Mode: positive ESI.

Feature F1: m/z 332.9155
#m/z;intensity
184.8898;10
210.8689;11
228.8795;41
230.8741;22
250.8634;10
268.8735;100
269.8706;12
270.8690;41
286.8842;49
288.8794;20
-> Reads as inorganic or metal-containing ion. (p = 0.80). Eluted at 500 s.

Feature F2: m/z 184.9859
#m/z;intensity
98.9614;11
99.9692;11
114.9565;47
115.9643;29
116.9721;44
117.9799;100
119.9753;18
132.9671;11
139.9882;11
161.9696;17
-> Reads as inorganic or metal-containing ion. (p = 0.80). Eluted at 501 s.

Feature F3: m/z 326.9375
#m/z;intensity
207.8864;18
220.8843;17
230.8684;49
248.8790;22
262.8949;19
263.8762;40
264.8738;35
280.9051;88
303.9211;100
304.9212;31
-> Reads as inorganic or metal-containing ion. (p = 0.80). Eluted at 499 s.

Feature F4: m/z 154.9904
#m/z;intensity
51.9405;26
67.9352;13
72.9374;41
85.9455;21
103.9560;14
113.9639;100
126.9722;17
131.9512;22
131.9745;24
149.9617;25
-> Reads as inorganic or metal-containing ion. (p = 0.80). Eluted at 502 s.

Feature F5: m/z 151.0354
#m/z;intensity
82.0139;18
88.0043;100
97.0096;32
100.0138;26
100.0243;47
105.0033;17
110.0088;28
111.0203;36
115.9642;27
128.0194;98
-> Likely magnesium adduct ion: MgC5H7N2O2+. A better scan would help confirm this. (p = 0.77). Eluted at 501 s.

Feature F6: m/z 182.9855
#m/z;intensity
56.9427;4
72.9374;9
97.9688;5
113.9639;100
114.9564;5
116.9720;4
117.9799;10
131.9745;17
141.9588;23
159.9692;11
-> Reads as inorganic or metal-containing ion. (p = 0.80). Eluted at 502 s.

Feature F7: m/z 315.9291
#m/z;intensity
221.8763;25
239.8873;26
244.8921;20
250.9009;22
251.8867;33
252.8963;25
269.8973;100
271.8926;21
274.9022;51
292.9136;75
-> Reads as inorganic or metal-containing ion. (p = 0.80). Eluted at 500 s.

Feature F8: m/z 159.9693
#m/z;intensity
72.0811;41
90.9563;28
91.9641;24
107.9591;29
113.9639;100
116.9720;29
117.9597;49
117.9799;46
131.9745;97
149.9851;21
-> Reads as inorganic or metal-containing ion. (p = 0.65). Eluted at 500 s.

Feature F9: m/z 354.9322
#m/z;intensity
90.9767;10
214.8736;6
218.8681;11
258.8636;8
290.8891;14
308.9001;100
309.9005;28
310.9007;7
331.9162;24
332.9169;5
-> Reads as inorganic or metal-containing ion. (p = 0.80). Eluted at 498 s.

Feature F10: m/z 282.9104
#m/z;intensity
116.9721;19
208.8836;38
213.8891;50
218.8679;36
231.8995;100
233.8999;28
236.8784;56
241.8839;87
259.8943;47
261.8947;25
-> Reads as inorganic or metal-containing ion. (p = 0.80). Eluted at 502 s.

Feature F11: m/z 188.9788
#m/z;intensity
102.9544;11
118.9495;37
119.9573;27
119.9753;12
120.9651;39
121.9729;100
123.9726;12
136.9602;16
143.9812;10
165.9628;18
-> Reads as inorganic or metal-containing ion. (p = 0.80). Eluted at 499 s.

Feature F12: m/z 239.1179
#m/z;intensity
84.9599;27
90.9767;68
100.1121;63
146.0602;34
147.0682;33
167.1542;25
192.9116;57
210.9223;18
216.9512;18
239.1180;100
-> Ion formula C15H15N2O+; adduct and structure open. A better scan would help confirm this. Much of the strong signal is not assigned to this ion. Eluted at 502 s.

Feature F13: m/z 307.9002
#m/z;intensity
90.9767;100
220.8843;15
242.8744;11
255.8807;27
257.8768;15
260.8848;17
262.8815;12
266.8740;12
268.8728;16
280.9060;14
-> Reads as inorganic or metal-containing ion. (p = 0.80). Eluted at 501 s.

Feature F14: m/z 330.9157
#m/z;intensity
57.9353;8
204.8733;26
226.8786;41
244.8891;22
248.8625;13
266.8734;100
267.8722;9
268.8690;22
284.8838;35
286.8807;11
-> Reads as inorganic or metal-containing ion. (p = 0.80). Eluted at 503 s.

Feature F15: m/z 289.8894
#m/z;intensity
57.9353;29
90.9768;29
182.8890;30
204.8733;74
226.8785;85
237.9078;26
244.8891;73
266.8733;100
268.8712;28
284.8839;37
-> Reads as inorganic or metal-containing ion. (p = 0.80). Eluted at 503 s.

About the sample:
Sample origin: Homo sapiens
Mass spectrometer: Q Exactive
Sample: material: serum
Title: U19 T1000 Serum Untargeted Metabolomics
Keywords: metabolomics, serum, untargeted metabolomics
